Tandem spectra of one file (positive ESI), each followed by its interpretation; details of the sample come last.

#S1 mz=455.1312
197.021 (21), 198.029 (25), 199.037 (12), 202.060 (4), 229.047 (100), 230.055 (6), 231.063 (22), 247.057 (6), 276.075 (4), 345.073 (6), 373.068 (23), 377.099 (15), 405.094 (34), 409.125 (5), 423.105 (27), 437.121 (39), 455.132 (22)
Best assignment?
Best ion formula, uncertain: C22H24NaO9+. Confidence 0.66. RT 4.1 min.
Peak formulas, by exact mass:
  455.132: C22H24NaO9+ precursor
  437.121: C22H22NaO8+ (H2O lost)
  423.105: C21H20NaO8+ (CH4O lost)
  409.125: C21H22NaO7+ (CH2O2 lost)
  377.099: C20H18NaO6+ (C2H6O3 lost)
  231.063: C11H12NaO4+
  229.047: C11H10NaO4+
  199.037: C10H8NaO3+
  198.029: C10H7NaO3+•
  197.021: C10H6NaO3+

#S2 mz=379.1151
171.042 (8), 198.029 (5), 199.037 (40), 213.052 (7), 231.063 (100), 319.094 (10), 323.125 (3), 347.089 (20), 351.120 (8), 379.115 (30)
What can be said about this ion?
Best ion formula, uncertain: C20H20NaO6+. Confidence 0.53. RT 4.1 min.
Peak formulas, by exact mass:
  379.115: C20H20NaO6+ precursor
  351.120: C19H20NaO5+ (CO lost)
  347.089: C19H16NaO5+ (CH4O lost)
  319.094: C18H16NaO4+ (C2H4O2 lost)
  231.063: C11H12NaO4+
  213.052: C11H10NaO3+
  199.037: C10H8NaO3+
  171.042: C9H8NaO2+

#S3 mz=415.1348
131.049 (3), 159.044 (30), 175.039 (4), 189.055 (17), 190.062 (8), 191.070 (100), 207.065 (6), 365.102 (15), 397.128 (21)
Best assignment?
Best ion formula, uncertain: C20H24NaO8+. Another ion of the same compound would help confirm this. Confidence 0.55. RT 4.2 min.
Peak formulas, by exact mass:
  207.065: C11H11O4+
  191.070: C11H11O3+
  189.055: C11H9O3+
  175.039: C10H7O3+
  159.044: C10H7O2+

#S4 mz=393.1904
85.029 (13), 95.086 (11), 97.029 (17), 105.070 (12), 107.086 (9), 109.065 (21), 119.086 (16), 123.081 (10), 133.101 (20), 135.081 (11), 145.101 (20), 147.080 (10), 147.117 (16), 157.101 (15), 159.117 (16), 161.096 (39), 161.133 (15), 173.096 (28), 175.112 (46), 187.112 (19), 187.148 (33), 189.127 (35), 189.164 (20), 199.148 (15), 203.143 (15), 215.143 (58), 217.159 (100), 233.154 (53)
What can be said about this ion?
Likely formula C21H28O7 ([M+H]+, ion C21H29O7+). Confidence 0.76. RT 4.2 min.
Peak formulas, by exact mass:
  233.154: C15H21O2+
  217.159: C15H21O+
  215.143: C15H19O+
  203.143: C14H19O+
  199.148: C15H19+
  189.164: C14H21+
  189.127: C13H17O+
  187.148: C14H19+
  187.112: C13H15O+
  175.112: C12H15O+
  173.096: C12H13O+
  161.133: C12H17+
  161.096: C11H13O+
  159.117: C12H15+
  157.101: C12H13+
  147.117: C11H15+
  147.080: C10H11O+
  145.101: C11H13+
  135.081: C9H11O+
  133.101: C10H13+
  123.081: C8H11O+
  119.086: C9H11+
  109.065: C7H9O+
  107.086: C8H11+
  105.070: C8H9+
  97.029: C5H5O2+
  95.086: C7H11+
  85.029: C4H5O2+

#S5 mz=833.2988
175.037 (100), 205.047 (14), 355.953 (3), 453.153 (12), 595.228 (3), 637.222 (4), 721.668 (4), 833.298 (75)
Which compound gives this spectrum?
Likely formula C42H50O16 ([M+Na]+, ion C42H50NaO16+). Confidence 0.83. RT 4.2 min.
Structure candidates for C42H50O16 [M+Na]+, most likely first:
  0.22 COc1cc(C(O)C(CO)Oc2c(OC)cc(C3OCC4C(c5cc(OC)c(OC(CO)C(O)c6ccc(O)c(OC)c6)c(OC)c5)OCC34)cc2OC)ccc1O
  0.06 COc1cc(C(O)C(CO)Oc2ccc(C(O)C(CO)Oc3c(OC)cc(C4OCC5C(c6cc(OC)c(O)c(OC)c6)OCC45)cc3OC)cc2OC)ccc1O
  0.05 COc1cc(C(O)C(CO)Oc2c(OC)cc(C(O)C(CO)Oc3c(OC)cc(C4Oc5c(OC)cc(C=CCO)cc5C4CO)cc3OC)cc2OC)ccc1O
  0.04 COc1cc(C(O)C(CO)Oc2c(OC)cc(C3OCC4C(c5cc(OC)c(OC(CO)C(O)c6cccc(O)c6OC)c(OC)c5)OCC34)cc2OC)ccc1O
  0.63 not listed
Peak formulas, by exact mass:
  833.298: C42H50NaO16+ precursor
  453.153: C23H26NaO8+
  205.047: C9H10NaO4+
  175.037: C8H8NaO3+

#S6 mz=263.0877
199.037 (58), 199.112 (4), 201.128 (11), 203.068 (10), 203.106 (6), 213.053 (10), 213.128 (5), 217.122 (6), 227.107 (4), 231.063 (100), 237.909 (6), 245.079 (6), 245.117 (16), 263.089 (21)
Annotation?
Neutral losses: CH4O to 231.063. Formula: undetermined. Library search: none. RT 4.3 min.

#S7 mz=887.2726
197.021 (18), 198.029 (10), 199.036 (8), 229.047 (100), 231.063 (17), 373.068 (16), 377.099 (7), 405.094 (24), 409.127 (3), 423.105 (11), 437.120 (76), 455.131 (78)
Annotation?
Best ion formula, uncertain: C44H48NaO18+. Confidence 0.70. RT 4.3 min.
Peak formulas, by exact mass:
  455.131: C22H24NaO9+
  437.120: C22H22NaO8+
  423.105: C21H20NaO8+
  405.094: C21H18NaO7+
  377.099: C20H18NaO6+
  373.068: C20H14NaO6+
  231.063: C11H12NaO4+
  229.047: C11H10NaO4+
  199.036: C10H8NaO3+
  198.029: C10H7NaO3+•
  197.021: C10H6NaO3+

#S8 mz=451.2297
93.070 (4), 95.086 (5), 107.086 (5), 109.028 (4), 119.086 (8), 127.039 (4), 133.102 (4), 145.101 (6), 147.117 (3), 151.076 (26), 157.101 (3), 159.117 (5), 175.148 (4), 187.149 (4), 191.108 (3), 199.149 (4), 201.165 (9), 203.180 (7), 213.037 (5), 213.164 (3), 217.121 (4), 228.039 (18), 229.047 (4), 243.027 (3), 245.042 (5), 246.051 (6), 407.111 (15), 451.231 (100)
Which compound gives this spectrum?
Likely formula C22H36O8 ([M+Na]+, ion C22H36NaO8+). A better scan would help confirm this. Confidence 0.79. RT 4.3 min.
Peak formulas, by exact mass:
  451.231: C22H36NaO8+ precursor
  213.164: C16H21+
  213.037: C7H10NaO6+
  203.180: C15H23+
  201.165: C15H21+
  199.149: C15H19+
  191.108: C12H15O2+
  187.149: C14H19+
  175.148: C13H19+
  159.117: C12H15+
  157.101: C12H13+
  151.076: C9H11O2+
  147.117: C11H15+
  145.101: C11H13+
  133.102: C10H13+
  127.039: C6H7O3+
  119.086: C9H11+
  109.028: C6H5O2+
  107.086: C8H11+
  95.086: C7H11+
  93.070: C7H9+

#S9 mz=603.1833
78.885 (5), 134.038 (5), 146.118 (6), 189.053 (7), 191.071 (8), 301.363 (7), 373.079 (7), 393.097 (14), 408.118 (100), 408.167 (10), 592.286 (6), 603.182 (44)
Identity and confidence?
Likely formula C31H32O11 ([M+Na]+, ion C31H32NaO11+). A better scan would help confirm this. Confidence 0.91. RT 4.4 min.
Structure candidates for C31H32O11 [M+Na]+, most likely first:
  0.15 COc1cc(C(=O)C(CO)Oc2c(OC)cc(C3Oc4c(OC)cc(C=CC=O)cc4C3CO)cc2OC)ccc1O (in silico)
  0.85 not listed
Peak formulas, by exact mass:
  603.182: C31H32NaO11+ precursor
  408.118: C21H21NaO7+•
  393.097: C22H17O7+
  191.071: C11H11O3+
  189.053: C9H10NaO3+

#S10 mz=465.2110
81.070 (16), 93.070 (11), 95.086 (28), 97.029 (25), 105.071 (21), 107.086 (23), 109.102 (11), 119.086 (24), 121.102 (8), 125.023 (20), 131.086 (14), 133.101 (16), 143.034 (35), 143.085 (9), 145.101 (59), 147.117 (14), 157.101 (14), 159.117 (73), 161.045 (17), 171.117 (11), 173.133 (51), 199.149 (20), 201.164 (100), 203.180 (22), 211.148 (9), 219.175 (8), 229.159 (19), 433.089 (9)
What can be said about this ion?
Best ion formula, uncertain: C24H33O9+. Confidence 0.81. RT 4.4 min.
Peak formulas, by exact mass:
  229.159: C16H21O+
  219.175: C15H23O+
  211.148: C16H19+
  203.180: C15H23+
  201.164: C15H21+
  199.149: C15H19+
  173.133: C13H17+
  171.117: C13H15+
  161.045: C6H9O5+
  159.117: C12H15+
  157.101: C12H13+
  147.117: C11H15+
  145.101: C11H13+
  143.085: C11H11+
  143.034: C6H7O4+
  133.101: C10H13+
  131.086: C10H11+
  125.023: C6H5O3+
  121.102: C9H13+
  119.086: C9H11+
  109.102: C8H13+
  107.086: C8H11+
  105.071: C8H9+
  97.029: C5H5O2+
  95.086: C7H11+
  93.070: C7H9+
  81.070: C6H9+

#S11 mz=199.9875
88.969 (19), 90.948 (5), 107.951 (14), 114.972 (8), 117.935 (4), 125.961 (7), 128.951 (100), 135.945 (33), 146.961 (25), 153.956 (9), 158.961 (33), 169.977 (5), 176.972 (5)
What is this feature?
Likely inorganic or metal-containing ion. Confidence 0.80. RT 4.4 min.

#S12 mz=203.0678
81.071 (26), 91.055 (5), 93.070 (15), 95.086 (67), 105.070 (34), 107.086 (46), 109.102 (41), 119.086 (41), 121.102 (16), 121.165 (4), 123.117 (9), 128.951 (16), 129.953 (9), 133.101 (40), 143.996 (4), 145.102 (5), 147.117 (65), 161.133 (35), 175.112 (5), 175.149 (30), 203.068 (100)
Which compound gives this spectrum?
Ion formula C10H12NaO3+; adduct and structure open. RT 4.5 min.

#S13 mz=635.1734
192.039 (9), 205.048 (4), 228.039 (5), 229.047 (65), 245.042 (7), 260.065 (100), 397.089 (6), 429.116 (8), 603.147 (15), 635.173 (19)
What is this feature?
Best ion formula, uncertain: C31H32NaO13+. Confidence 0.66. RT 4.5 min.
Peak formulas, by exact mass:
  635.173: C31H32NaO13+ precursor
  603.147: C30H28NaO12+ (CH4O lost)
  429.116: C20H22NaO9+
  397.089: C19H18NaO8+
  260.065: C12H13NaO5+•
  245.042: C11H10NaO5+
  229.047: C11H10NaO4+

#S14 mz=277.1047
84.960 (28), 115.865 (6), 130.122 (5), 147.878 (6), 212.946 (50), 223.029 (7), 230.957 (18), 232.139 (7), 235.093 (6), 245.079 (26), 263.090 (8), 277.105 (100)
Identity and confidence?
Likely formula C13H18O5 ([M+Na]+, ion C13H18NaO5+). RT 4.5 min.

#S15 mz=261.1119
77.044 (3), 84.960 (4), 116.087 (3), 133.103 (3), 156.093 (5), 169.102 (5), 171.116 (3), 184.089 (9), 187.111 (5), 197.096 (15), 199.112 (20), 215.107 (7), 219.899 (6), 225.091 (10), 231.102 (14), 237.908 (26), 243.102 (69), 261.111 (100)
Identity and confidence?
Neutral losses: H2O to 243.102, CH2O to 231.102, 2 H2O to 225.091, CH2O2 + H2O to 197.096. Small ions: 169.102 C13H13+. Formula: undetermined. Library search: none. RT 4.5 min.

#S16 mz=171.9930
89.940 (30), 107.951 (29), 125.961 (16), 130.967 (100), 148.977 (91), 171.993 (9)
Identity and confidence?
Likely inorganic or metal-containing ion. Confidence 0.80. RT 4.5 min.

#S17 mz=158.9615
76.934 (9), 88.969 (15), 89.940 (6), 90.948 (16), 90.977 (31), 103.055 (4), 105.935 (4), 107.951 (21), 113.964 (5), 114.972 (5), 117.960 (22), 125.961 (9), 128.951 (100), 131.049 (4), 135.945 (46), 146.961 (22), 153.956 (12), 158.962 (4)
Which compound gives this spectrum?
Likely inorganic or metal-containing ion. Confidence 0.80. RT 4.5 min.

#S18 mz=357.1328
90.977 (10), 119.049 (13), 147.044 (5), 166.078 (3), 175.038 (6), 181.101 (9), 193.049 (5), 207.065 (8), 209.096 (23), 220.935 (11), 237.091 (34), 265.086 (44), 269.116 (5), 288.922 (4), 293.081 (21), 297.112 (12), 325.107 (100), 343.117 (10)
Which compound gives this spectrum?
Likely formula C20H20O6 ([M+H]+, ion C20H21O6+). Confidence 0.86. RT 4.6 min.
Peak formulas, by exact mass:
  343.117: C19H19O6+ (CH2 lost)
  325.107: C19H17O5+ (CH4O lost)
  297.112: C18H17O4+ (C2H4O2 lost)
  293.081: C18H13O4+ (C2H8O2 lost)
  265.086: C17H13O3+ (C3H8O3 lost)
  237.091: C16H13O2+
  209.096: C15H13O+
  207.065: C11H11O4+
  193.049: C10H9O4+
  181.101: C14H13+
  175.038: C10H7O3+
  147.044: C9H7O2+
  119.049: C8H7O+

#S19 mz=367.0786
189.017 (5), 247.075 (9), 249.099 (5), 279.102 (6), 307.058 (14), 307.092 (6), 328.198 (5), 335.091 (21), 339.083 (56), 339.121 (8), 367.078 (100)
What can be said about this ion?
Likely formula C18H16O7 ([M+Na]+, ion C18H16NaO7+). Confidence 0.87. RT 4.6 min.
Peak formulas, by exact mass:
  367.078: C18H16NaO7+ precursor
  339.083: C17H16NaO6+ (CO lost)
  307.058: C16H12NaO5+ (C2H4O2 lost)
  247.075: C17H11O2+
  189.017: C8H6NaO4+

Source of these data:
Organism: Stachytarpheta cayennensis
Instrument: Q Exactive
Sample: extract: methanol-water (4:1); latitude and longitude as deposited: 21.63 N, 158.04 W; method: C18 reverse phase, positive mode, Q Exactive; material: plant
Data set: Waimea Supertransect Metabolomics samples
